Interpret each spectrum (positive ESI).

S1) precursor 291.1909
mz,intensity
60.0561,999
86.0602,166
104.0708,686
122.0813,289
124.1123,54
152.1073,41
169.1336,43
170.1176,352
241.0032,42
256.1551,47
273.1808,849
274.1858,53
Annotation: Tentative composition C13H27N2O5+. This ion alone may not settle the call. (p = 0.69). Observed at 1.5 min.
Fragment ions: 273.1808 C13H25N2O4+; 256.1551 C13H22NO4+; 170.1176 C9H16NO2+; 169.1336 C9H17N2O+; 152.1073 C9H14NO+; 124.1123 C8H14N+; 122.0813 C4H12NO3+; 104.0708 C4H10NO2+; 86.0602 C4H8NO+

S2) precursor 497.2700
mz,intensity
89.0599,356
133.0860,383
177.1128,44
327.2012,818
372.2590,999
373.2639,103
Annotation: Low-mass fragments fit 133.0860 C6H13O3+, 89.0599 C4H9O2+. Observed at 1.5 min.

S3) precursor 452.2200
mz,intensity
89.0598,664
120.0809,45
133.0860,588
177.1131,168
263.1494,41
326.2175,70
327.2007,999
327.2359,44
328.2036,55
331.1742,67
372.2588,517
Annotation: Low-mass fragments fit 133.0860 C6H13O3+, 89.0598 C4H9O2+. Observed at 1.5 min.

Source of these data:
Source given for the study: environmental samples
Acquired on: Q Exactive
Preparation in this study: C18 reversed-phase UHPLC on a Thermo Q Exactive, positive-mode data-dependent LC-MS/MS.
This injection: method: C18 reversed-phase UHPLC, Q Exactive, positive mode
Data set: EMP 500 Metabolomics
Keywords: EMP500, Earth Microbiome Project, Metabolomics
